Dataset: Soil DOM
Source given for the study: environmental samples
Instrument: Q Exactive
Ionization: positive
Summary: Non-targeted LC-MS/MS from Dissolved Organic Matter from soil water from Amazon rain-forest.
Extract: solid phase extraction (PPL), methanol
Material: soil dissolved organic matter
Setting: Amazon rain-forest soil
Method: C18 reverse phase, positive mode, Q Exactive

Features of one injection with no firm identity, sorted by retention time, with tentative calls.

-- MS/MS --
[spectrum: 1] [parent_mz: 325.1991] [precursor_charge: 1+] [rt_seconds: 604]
[111.0434 6] "C6H7O2+"
[153.0538 9] "C8H9O3+"
[181.0485 5] "C9H9O4+"
[191.1055 6] "C12H15O2+"
[209.1161 100] "C12H17O3+"
[219.1005 3]
[237.1108 89] "C13H17O4+ loss of C5H12O"
[269.1366 20] "C14H21O5+ loss of C4H8"
[293.1728 9] "C17H25O4+ loss of CH4O"
[325.1990 5] "C18H29O5+ (precursor)"
Call: Likely formula C18H28O5 ([M+H]+, ion C18H29O5+).

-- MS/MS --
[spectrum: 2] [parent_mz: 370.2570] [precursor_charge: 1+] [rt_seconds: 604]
[111.0435 2]
[153.0537 4]
[181.0486 3]
[191.1058 3]
[209.1162 67] "C12H17O3+"
[237.1110 100]
[251.1268 2]
[269.1368 41] "C14H21O5+"
[293.1730 23] "C17H25O4+ loss of C3H11NO"
[325.1992 46] "C18H29O5+ loss of C2H7N"
Call: Ion formula probably C20H36NO5+.

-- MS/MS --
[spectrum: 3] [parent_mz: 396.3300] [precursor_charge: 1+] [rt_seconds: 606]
[83.0851 7] "C6H11+"
[85.1009 46] "C6H13+"
[89.0594 100] "C4H9O2+"
[99.1163 5] "C7H15+"
[133.0853 74] "C6H13O3+"
[141.1630 4] "C10H21+"
[151.0958 6] "C6H15O4+"
[177.1114 15] "C8H17O4+"
[239.1479 48] "C10H23O6+"
[379.3036 46] "C20H43O6+ loss of NH3"
Call: Tentatively 2-[2-[2-[2-(2-decoxyethoxy)ethoxy]ethoxy]ethoxy]ethanol, CCCCCCCCCCOCCOCCOCCOCCOCCO or a related isomer (C20H42O6, [M+NH4]+). Class: Organooxygen compounds.
Possible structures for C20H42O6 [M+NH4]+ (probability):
51% 2-[2-[2-[2-(2-decoxyethoxy)ethoxy]ethoxy]ethoxy]ethanol, CCCCCCCCCCOCCOCCOCCOCCOCCO
6% CCCCC(C)CCCCOCCOCCOCCOCCOCCO
5% CCCCCCC(C)CCOCCOCCOCCOCCOCCO
4% CC(C)CCCCCCCOCCOCCOCCOCCOCCO
4% CCCCCC(C)CCCOCCOCCOCCOCCOCCO
30% not listed

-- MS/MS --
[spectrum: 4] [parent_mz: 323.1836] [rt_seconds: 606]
[133.0641 6] "C9H9O+"
[207.1005 7] "C12H15O3+"
[231.1363 6] "C15H19O2+ loss of C3H8O3"
[239.1266 9] "C13H19O4+ loss of C5H8O"
[245.1530 10] "C16H21O2+ loss of C2H6O3"
[249.1099 7]
[291.1608 35]
[291.1933 5]
[305.1731 35] "C18H25O4+ loss of H2O"
[323.1841 100] "C18H27O5+ (precursor)"
Call: Likely formula C18H26O5 ([M+H]+, ion C18H27O5+).

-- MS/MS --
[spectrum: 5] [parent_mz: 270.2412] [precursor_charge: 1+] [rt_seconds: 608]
[95.0851 16] "C7H11+"
[107.0850 17] "C8H11+"
[121.1006 20] "C9H13+"
[135.0798 16] "C9H11O+"
[135.1161 56] "C10H15+"
[159.1161 28]
[177.1267 22]
[214.1216 53]
[238.2153 29] "C15H28NO+ loss of CH4O"
[270.2409 100] "C16H32NO2+ (precursor)"
Call: Likely formula C16H31NO2 ([M+H]+, ion C16H32NO2+). A better scan would help confirm this.

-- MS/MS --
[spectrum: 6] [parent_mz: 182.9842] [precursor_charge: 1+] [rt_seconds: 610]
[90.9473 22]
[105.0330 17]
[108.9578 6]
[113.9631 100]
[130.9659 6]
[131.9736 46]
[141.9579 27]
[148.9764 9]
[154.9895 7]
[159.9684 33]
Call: Reads as inorganic or metal-containing ion.

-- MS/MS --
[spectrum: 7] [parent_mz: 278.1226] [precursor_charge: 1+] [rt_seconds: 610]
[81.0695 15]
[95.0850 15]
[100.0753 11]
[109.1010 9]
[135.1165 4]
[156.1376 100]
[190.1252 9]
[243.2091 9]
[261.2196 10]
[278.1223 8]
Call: Ranked ion formulas (unconfirmed): C12H24NO2S2+ (score 0.63, explains 86%); C11H20NO7+ (score 0.12, explains 74%). The first would be C12H23NO2S2 as [M+H]+. Under C12H24NO2S2+: fragment formulas: 190.1252 C9H20NOS+, 156.1376 C9H18NO+, 135.1165 C10H15+, 109.1010 C8H13+, 100.0753 C5H10NO+, 95.0850 C7H11+, 81.0695 C6H9+. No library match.

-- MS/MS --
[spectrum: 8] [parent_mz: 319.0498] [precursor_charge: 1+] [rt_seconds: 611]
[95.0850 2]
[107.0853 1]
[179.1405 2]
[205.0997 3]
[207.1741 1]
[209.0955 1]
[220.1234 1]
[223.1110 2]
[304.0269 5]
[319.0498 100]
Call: By mass alone: 107.0853 C8H11+, 95.0850 C7H11+. No formula scored well. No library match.

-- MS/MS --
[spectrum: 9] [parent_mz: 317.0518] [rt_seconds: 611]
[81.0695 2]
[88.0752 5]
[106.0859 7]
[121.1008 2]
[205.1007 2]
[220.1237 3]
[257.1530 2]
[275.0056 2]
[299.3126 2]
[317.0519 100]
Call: Precursor loses C3H6 to 275.0056. By mass alone: 106.0859 C4H12NO2+, 88.0752 C4H10NO+, 81.0695 C6H9+. No formula scored well. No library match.

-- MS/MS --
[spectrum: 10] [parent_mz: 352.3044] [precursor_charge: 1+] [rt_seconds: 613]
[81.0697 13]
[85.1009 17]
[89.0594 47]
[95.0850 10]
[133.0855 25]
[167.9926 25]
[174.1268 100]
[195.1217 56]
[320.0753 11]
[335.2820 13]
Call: By mass alone: 133.0855 C6H13O3+, 95.0850 C7H11+, 89.0594 C4H9O2+, 85.1009 C6H13+, 81.0697 C6H9+. No formula scored well. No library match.

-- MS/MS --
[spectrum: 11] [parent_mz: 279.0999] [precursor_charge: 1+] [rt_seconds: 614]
[81.0698 40] "C6H9+"
[95.0852 33]
[97.0643 13] "C6H9O+"
[109.1005 26]
[121.1006 26]
[149.0230 31] "C8H5O3+"
[167.0851 57] "C13H11+"
[195.0791 44] "C14H11O+ loss of C4H4O2"
[223.0749 100] "C15H11O2+ loss of C3H4O"
[251.0697 77] "C16H11O3+ loss of C2H4"
Call: Likely formula C18H14O3 ([M+H]+, ion C18H15O3+).
Possible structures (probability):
49% 2-ethoxy-3-phenylnaphthalene-1,4-dione, CCOC1=C(c2ccccc2)C(=O)c2ccccc2C1=O as [M+H]+
7% 2-ethoxy-6-phenylnaphthalene-1,4-dione, CCOC1=CC(=O)c2cc(-c3ccccc3)ccc2C1=O as [M+H]+
4% ethyl 2-[3-(2-hydroxyphenyl)prop-2-enoyl]benzoate, CCOC(=O)c1ccccc1C(=O)C=Cc1ccccc1O as [M+H-H2O]+
3% CCOC1=C(c2ccccc2)C(=O)C(=O)c2ccccc21 as [M+H]+ (in silico)
37% not listed

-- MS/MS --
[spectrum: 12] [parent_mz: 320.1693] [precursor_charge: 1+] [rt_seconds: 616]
[116.0523 42] "C5H10NS+"
[172.1146 100] "C9H18NS+"
[204.0861 2]
[246.0969 17] "C11H20NOS2+ loss of C4H10O"
[279.2295 3]
[302.1586 15] "C15H28NOS2+ loss of H2O"
[320.1693 12] "C15H30NO2S2+ (precursor)"
Call: Ion formula probably C15H30NO2S2+.
Possible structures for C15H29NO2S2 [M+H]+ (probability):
12% butyl 2-(dibutylcarbamothioylsulfanyl)acetate, CCCCOC(=O)CSC(=S)N(CCCC)CCCC
88% not listed

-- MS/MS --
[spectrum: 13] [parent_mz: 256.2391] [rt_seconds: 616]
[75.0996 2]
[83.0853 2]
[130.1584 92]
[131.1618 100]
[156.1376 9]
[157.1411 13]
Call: By mass alone: 156.1376 C9H18NO+, 130.1584 C8H20N+. No formula scored well. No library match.

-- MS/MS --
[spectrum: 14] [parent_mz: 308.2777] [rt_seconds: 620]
[83.0852 2]
[85.1009 25] "C6H13+"
[89.0593 100]
[107.0698 7] "C4H11O3+"
[133.0853 25]
[151.0958 70] "C6H15O4+"
[229.2159 3]
[248.1142 3]
[276.1081 5]
[291.2517 22] "C16H35O4+ loss of NH3"
Call: Tentatively 2-[2-(2-decoxyethoxy)ethoxy]ethanol, CCCCCCCCCCOCCOCCOCCO or a related isomer (C16H34O4, [M+NH4]+). Class: Organooxygen compounds.
Possible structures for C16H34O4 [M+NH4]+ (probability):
56% 2-[2-(2-decoxyethoxy)ethoxy]ethanol, CCCCCCCCCCOCCOCCOCCO
11% 2-[2-[2-(8-methylnonoxy)ethoxy]ethoxy]ethanol, CC(C)CCCCCCCOCCOCCOCCO
33% not listed

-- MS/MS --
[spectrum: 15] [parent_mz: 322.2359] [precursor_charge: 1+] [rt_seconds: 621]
[81.0697 9] "C6H9+"
[85.1010 55] "C6H13+"
[89.0593 78]
[93.0695 10] "C7H9+"
[95.0852 7] "C7H11+"
[109.1010 7] "C8H13+"
[133.0855 9]
[137.1324 7] "C10H17+"
[151.0956 100]
[305.2704 20]
Call: Ion formula probably C19H32NO3+.

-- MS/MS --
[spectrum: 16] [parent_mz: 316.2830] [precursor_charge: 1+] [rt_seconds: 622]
[81.0698 2]
[88.0753 50] "C4H10NO+"
[106.0858 100] "C4H12NO2+"
[249.1844 3]
[255.2309 14] "C16H31O2+ loss of C2H7NO"
[298.2769 2]
[298.3091 5]
Call: [M+H]+ of C18H37NO3; probably N,N-bis(2-hydroxyethyl)tetradecanamide, CCCCCCCCCCCCCC(=O)N(CCO)CCO or a near isomer. Class: Fatty Acyls.
Possible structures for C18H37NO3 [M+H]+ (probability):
73% N,N-bis(2-hydroxyethyl)tetradecanamide, CCCCCCCCCCCCCC(=O)N(CCO)CCO
27% not listed

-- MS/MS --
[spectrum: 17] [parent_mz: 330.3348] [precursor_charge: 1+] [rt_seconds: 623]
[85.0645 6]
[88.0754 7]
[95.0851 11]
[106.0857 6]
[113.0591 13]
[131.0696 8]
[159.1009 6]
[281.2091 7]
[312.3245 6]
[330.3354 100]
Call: Ion formula C20H44NO2+; adduct and structure open.

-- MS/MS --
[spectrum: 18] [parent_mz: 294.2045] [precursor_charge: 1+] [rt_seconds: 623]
[87.1116 5]
[161.0957 37] "C11H13O+"
[165.0540 10] "C9H9O3+"
[173.1319 14] "C13H17+"
[184.8889 7]
[201.1265 13] "C14H17O+ loss of C3H11NO2"
[203.1059 37]
[221.1166 100] "C13H17O3+ loss of C4H11N"
[236.1138 7]
[238.0939 14]
Call: Likely formula C17H24O3 ([M+NH4]+, ion C17H28NO3+). Class: Benzene and substituted derivatives.

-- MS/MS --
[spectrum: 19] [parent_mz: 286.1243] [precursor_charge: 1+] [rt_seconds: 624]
[88.0212 72] "C3H6NS+"
[104.0700 17]
[105.0694 100] "C8H9+"
[133.0639 6] "C9H9O+"
[134.0678 5]
[182.0626 26] "C9H12NOS+"
[208.0776 6] "C11H14NOS+ loss of C6H6"
[254.2103 6]
[268.2991 7]
[286.1241 28] "C17H20NOS+ (precursor)"
Call: Likely formula C17H19NOS ([M+H]+, ion C17H20NOS+). Class: Benzene and substituted derivatives.
Possible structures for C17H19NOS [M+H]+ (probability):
10% CC(c1ccccc1)c1ccc(OC(=S)N(C)C)cc1 (in silico)
90% not listed

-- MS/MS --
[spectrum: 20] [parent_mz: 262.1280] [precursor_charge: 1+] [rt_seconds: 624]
[116.0523 52] "C5H10NS+"
[172.1146 100] "C9H18NS+ loss of C3H6OS"
[262.1279 26] "C12H24NOS2+ (precursor)"
Call: Ion formula probably C12H24NOS2+.
Possible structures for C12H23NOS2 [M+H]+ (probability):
14% CCCCN(CCCC)C(=S)SCC(C)=O (in silico)
86% not listed

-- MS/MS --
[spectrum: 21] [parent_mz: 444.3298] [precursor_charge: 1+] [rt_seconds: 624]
[89.0594 57]
[101.0957 24] "C6H13O+"
[121.0642 53] "C8H9O+"
[133.0852 47]
[165.0903 39] "C10H13O2+"
[199.0720 81]
[299.1601 67]
[315.1786 100] "C16H27O6+"
[399.2488 36]
[427.3034 28] "C24H43O6+ loss of NH3"
Call: Tentatively CC(C)(C)CC(C)(C)c1ccc(OCCOCCOCCOCCOCCO)cc1 or a related isomer (C24H42O6, [M+NH4]+). Class: Benzene and substituted derivatives.
Possible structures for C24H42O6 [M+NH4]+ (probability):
35% CC(C)(C)CC(C)(C)c1ccc(OCCOCCOCCOCCOCCO)cc1
65% not listed

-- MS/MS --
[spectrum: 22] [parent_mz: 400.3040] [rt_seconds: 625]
[83.0853 13] "C6H11+"
[89.0594 34]
[101.0956 14] "C6H13O+"
[121.0642 51] "C8H9O+"
[133.0853 18]
[165.0904 35] "C10H13O2+"
[199.0720 49]
[200.0754 25]
[271.1526 100] "C14H23O5+"
[300.1634 19]
Call: Tentatively Triton X-45(n=4), CC(C)(C)CC(C)(C)c1ccc(OCCOCCOCCOCCO)cc1 or a related isomer (C22H38O5, [M+NH4]+).
Possible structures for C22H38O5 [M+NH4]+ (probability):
35% Triton X-45(n=4), CC(C)(C)CC(C)(C)c1ccc(OCCOCCOCCOCCO)cc1
65% not listed

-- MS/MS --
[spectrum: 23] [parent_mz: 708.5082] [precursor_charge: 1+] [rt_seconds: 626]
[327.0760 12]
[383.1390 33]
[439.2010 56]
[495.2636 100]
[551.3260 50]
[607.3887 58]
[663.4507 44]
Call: Precursor loses C2H7N to 663.4507. Ranked ion formulas (unconfirmed): C44H71NO4P+ (score 0.13, explains 98%). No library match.

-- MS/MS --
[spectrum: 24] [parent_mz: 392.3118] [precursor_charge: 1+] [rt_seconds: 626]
[81.0697 17] "C6H9+"
[95.0852 17] "C7H11+"
[107.0854 2] "C8H11+"
[137.1318 11] "C10H17+"
[149.0225 3]
[155.1425 7] "C10H19O+"
[236.1607 13] "C12H23NNaO2+"
[264.1916 11] "C14H27NNaO2+"
[357.2886 2]
[392.3124 100] "C22H43NNaO3+ (precursor)"
Call: Likely formula C22H43NO3 ([M+Na]+, ion C22H43NNaO3+). Another ion of the same compound would help confirm this.

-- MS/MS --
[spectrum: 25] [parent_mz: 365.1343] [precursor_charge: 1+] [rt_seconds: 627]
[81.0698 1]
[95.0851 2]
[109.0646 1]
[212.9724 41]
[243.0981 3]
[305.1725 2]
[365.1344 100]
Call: Ion formula C20H22NaO5+; adduct and structure open. Another ion of the same compound would help confirm this.

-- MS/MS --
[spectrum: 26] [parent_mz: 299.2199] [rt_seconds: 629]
[81.0697 49] "C6H9+"
[83.0853 40] "C6H11+"
[93.0695 44] "C7H9+"
[95.0851 41] "C7H11+"
[121.1007 42] "C9H13+"
[221.1893 44] "C15H25O+ loss of C2H6O3"
[249.1841 96] "C16H25O2+ loss of CH6O2"
[267.1946 36] "C16H27O3+ loss of CH4O"
[285.0269 85]
[285.2048 100] "C16H29O4+ loss of CH2"
Call: A weak lead: FA 16:2;O2 methyl ester, C17H30O4, [M+H]+.

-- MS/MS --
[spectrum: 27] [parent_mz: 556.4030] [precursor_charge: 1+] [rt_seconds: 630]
[83.0854 3]
[85.1009 17] "C6H13+"
[89.0594 12] "C4H9O2+"
[117.0541 100] "C5H9O3+"
[133.0852 10] "C6H13O3+"
[161.0803 11] "C7H13O4+"
[177.1109 2]
[556.4041 3] "C27H58NO10+ (precursor)"
Call: Tentatively CCCCCCCCCCOCCOCCOCCOCCOCCOCCOCCOCC(=O)OC or a related isomer (C27H54O10, [M+NH4]+). Class: Carboxylic acids and derivatives.
Possible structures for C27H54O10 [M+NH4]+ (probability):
60% CCCCCCCCCCOCCOCCOCCOCCOCCOCCOCCOCC(=O)OC
40% not listed

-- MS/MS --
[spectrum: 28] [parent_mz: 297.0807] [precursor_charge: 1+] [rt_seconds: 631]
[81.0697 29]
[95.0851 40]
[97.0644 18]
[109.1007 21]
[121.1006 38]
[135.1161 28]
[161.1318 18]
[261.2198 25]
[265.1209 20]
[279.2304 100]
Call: By mass alone: 97.0644 C6H9O+, 95.0851 C7H11+, 81.0697 C6H9+. No formula scored well. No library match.

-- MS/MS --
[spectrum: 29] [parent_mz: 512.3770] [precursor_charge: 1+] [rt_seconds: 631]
[83.0855 5] "C6H11+"
[85.1010 20] "C6H13+"
[89.0594 11] "C4H9O2+"
[103.0749 3]
[117.0541 100] "C5H9O3+"
[133.0852 10] "C6H13O3+"
[161.0804 9] "C7H13O4+"
[177.1110 3]
[355.1961 6]
[512.3775 10] "C25H54NO9+ (precursor)"
Call: [M+NH4]+ of C25H50O9; probably CCCCCCCCCCOCCOCCOCCOCCOCCOCCOCC(=O)OC or a near isomer. Class: Carboxylic acids and derivatives.
Possible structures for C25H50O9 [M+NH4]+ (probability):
74% CCCCCCCCCCOCCOCCOCCOCCOCCOCCOCC(=O)OC
26% not listed

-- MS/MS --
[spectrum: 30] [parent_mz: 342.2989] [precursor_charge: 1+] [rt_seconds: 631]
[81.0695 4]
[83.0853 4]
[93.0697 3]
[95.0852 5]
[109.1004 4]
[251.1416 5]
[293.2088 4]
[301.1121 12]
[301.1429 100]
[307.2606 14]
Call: Ion formula C20H40NO3+; adduct and structure open. A better scan would help confirm this. Much of the strong signal is not assigned to this ion.
